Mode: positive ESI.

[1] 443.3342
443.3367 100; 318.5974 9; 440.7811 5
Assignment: Ion formula probably C23H48NaO6+. This scan alone may not settle the call. RT 7.8 min.

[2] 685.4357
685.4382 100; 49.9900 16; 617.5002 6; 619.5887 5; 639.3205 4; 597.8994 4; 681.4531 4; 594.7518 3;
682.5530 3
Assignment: Ion formula probably C42H63NaO4P+. Another ion of the same compound would help confirm this. RT 8.8 min.

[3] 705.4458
134.9807 100 <CH5NaO4P+>; 427.2215 30; 67.0540 27 <C5H7+>; 593.4522 24; 188.1491 21; 102.0911 17; 467.2180 17; 261.2215 17 <C18H29O+>;
71.0841 14; 341.2411 12; 81.0703 12 <C6H9+>; 576.4896 9; 224.1262 7; 234.8015 7; 69.0678 6; 578.4152 6;
531.8777 5; 419.8584 4
Assignment: Tentatively CCCC=CCC=CCCCCCCCC(=O)OC(COC(=O)CCCCCCC=CCCC=CCCCCC)COP(=O)(O)OC or a related isomer (C38H67O8P, [M+Na]+). This scan alone may not settle the call. Estimated probability 0.50. RT 8.4 min.
Candidates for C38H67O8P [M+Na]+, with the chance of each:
- CCCC=CCC=CCCCCCCCC(=O)OC(COC(=O)CCCCCCC=CCCC=CCCCCC)COP(=O)(O)OC, p=0.19
- CCCC=CCC=CCCCCCCCC(=O)OCC(COP(=O)(O)OC)OC(=O)CCCCCCCC=CCC=CCCCCC, p=0.06
- CCCCC=CCC=CCCCCCCCC(=O)OCC(COP(=O)(O)OC)OC(=O)CCCCCCCC=CCC=CCCCC, p=0.06
- CCC=CCC=CCC=CCC=CCCC(=O)OC(COC(=O)CCCCCCCCCCCCCCCCC)COP(=O)(O)OC, p=0.06
- CCC=CCC=CCC=CCC=CCCCCCCCCC(=O)OC(COC(=O)CCCCCCCCCCC)COP(=O)(O)OC, p=0.05
- other, p=0.58

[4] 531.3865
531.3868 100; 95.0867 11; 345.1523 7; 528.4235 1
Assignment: Composition C27H56NaO8+; not identified further. Another ion of the same compound would help confirm this. RT 8.3 min.

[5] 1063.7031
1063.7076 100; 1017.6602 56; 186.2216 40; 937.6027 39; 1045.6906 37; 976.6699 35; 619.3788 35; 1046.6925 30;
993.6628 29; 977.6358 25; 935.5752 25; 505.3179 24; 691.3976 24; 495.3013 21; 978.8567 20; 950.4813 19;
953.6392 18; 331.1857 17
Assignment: Mass differences fit H2O to 1045.6906, C2H6O to 1017.6602. RT 7.6 min.

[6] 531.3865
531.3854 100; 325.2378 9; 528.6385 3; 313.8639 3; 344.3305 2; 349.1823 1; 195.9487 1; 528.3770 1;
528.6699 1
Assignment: Composition C27H56NaO8+; not identified further. Another ion of the same compound would help confirm this. RT 7.8 min.

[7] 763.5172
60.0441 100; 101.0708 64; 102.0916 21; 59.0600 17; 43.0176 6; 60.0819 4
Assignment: By mass alone: 101.0708 C4H9N2O+, 60.0441 C2H6NO+, 59.0600 C2H7N2+, 43.0176 C2H3O+. RT 8.7 min.

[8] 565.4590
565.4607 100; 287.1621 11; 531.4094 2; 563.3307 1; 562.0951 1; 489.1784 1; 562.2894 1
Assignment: Candidate ion formulas, none certain: C38H61O3+ (score 0.10, explains 41%). RT 8.5 min.

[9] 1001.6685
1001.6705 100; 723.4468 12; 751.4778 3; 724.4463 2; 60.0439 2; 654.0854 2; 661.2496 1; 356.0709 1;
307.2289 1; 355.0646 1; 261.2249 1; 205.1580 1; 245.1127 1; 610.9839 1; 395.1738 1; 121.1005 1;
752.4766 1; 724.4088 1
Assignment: By mass alone: 121.1005 C9H13+, 60.0439 C2H6NO+. RT 8.3 min.

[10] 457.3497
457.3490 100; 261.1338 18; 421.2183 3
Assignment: Ion formula probably C24H50NaO6+. This scan alone may not settle the call. RT 8.9 min.

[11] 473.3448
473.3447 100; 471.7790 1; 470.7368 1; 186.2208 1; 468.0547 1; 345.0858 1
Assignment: Ion formula probably C24H50NaO7+. This scan alone may not settle the call. RT 8.6 min.

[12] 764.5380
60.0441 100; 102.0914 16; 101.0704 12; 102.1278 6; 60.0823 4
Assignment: By mass alone: 102.1278 C6H16N+, 101.0704 C4H9N2O+, 60.0441 C2H6NO+. RT 8.6 min.

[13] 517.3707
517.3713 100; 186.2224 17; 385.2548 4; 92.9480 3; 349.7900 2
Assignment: Ion formula probably C26H54NaO8+. This scan alone may not settle the call. RT 8.4 min.

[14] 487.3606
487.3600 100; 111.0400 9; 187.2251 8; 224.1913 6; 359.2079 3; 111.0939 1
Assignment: Ion formula probably C25H52NaO7+. This scan alone may not settle the call. RT 7.8 min.

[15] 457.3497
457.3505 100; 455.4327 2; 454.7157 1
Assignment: Ion formula probably C24H50NaO6+. This scan alone may not settle the call. RT 8.3 min.

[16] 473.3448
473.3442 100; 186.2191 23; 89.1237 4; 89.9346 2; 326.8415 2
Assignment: Ion formula probably C24H50NaO7+. This scan alone may not settle the call. RT 7.6 min.

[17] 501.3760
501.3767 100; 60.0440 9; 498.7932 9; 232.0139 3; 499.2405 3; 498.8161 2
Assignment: Ion formula probably C26H54NaO7+. This scan alone may not settle the call. RT 8.2 min.

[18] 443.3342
443.3351 100 <C23H48NaO6+ precursor>; 81.0691 26 <C6H9+>; 257.8811 13; 261.1293 7 <C10H22NaO6+>; 440.9843 4; 81.0860 3; 95.0925 3; 81.1047 2;
441.2954 2
Assignment: Ion formula probably C23H48NaO6+. This scan alone may not settle the call. Estimated probability 0.76. RT 7.9 min.
Candidates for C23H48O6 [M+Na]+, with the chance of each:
- 2-[2-[2-[2-(2-tridecoxyethoxy)ethoxy]ethoxy]ethoxy]ethanol, CCCCCCCCCCCCCOCCOCCOCCOCCOCCO, p=0.19
- CC(C)CCCCCCCCCCOCCOCCOCCOCCOCCO, p=0.03
- other, p=0.78

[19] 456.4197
81.0702 100 <C6H9+>; 123.1153 88 <C9H15+>; 60.0437 82 <C2H6NO+>; 133.1007 73 <C10H13+>; 456.4216 71 <C31H54NO+ precursor>; 69.0701 55 <C5H9+>; 107.0851 54 <C8H11+>; 119.0852 53 <C9H11+>;
78.0454 45 <C6H6+•>; 163.1489 44 <C12H19+>; 95.0833 43; 93.0684 39; 203.1778 34 <C15H23+>; 70.0651 34 <C4H8N+>; 187.1476 25 <C14H19+>; 341.3214 24 <C25H41+>;
161.1292 19; 344.3313 19 <C24H42N+>
Assignment: Ion formula probably C31H54NO+. Estimated probability 0.57. RT 8.4 min.
Candidates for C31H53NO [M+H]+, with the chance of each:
- COCC12CCC(C)C(C)C1C1=CCC3C4(C)CCCNC(C)(C)C4CCC3(C)C1(C)CC2, p=0.11
- COCC12CCC(C)(C)CC1C1=CCC3C4(C)CCCNC(C)(C)C4CCC3(C)C1(C)CC2, p=0.09
- COCC1(C)CCC2(C)CCC3(C)C(=CCC4C5(C)CCCNC(C)(C)C5CCC43C)C2C1, p=0.07
- C=C(C)C1CCC2(COC)CCC3(C)C(CCC4C5(C)CCCNC(C)(C)C5CCC43C)C12, p=0.06
- COCC12CCC(C(C)C)C1C1CCC3C4(C)CC=C(N)C(C)(C)C4CCC3(C)C1(C)CC2, p=0.03
- other, p=0.64

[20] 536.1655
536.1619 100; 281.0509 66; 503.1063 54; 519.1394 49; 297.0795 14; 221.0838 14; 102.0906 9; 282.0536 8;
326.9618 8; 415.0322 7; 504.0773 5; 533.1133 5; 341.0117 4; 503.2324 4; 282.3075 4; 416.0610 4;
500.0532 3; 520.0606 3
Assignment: Likely siloxane background ion. This scan alone may not settle the call. Estimated probability 0.93. RT 7.8 min.

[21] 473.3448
473.3467 100 <C24H50NaO7+ precursor>; 305.1547 14 <C12H26NaO7+>; 53.0001 8 <CH2NaO+>; 133.8504 3; 305.8715 2; 305.2394 1
Assignment: Tentatively Hexaethylene glycol monododecyl ether, CCCCCCCCCCCCOCCOCCOCCOCCOCCOCCO or a related isomer (C24H50O7, [M+Na]+). Estimated probability 0.56. RT 8.9 min.
Candidates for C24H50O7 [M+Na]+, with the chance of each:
- Hexaethylene glycol monododecyl ether, CCCCCCCCCCCCOCCOCCOCCOCCOCCOCCO, p=0.56
- other, p=0.44

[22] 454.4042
83.0853 100 <C6H11+>; 55.0541 69 <C4H7+>; 69.0691 37 <C5H9+>; 454.4078 35 <C31H52NO+ precursor>; 43.0546 33 <C3H7+>; 57.0697 32 <C4H9+>; 57.0572 30; 139.1467 30 <C10H19+>;
145.1005 29 <C11H13+>; 97.0992 27; 173.1339 23; 67.0555 21; 200.0284 20; 60.0437 17 <C2H6NO+>; 185.1313 8 <C14H17+>; 135.1128 5;
67.0751 3
Assignment: Ion formula probably C31H52NO+. This scan alone may not settle the call. Estimated probability 0.81. RT 8.1 min.

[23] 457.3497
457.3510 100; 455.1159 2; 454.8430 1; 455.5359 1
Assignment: Ion formula probably C24H50NaO6+. This scan alone may not settle the call. RT 7.9 min.

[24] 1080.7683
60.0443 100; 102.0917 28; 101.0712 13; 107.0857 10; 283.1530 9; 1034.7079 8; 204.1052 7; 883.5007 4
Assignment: By mass alone: 107.0857 C8H11+, 102.0917 C5H12NO+, 101.0712 C4H9N2O+, 60.0443 C2H6NO+. RT 8.3 min.

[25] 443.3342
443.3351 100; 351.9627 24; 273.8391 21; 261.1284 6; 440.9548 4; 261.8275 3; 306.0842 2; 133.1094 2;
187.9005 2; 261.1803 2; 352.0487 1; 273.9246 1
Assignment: Ion formula probably C23H48NaO6+. This scan alone may not settle the call. RT 8.2 min.

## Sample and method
Source: Thapsia garganica
Preparation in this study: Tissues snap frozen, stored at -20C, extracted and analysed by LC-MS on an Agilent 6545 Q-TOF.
Project: Thapsia Chemical Defense
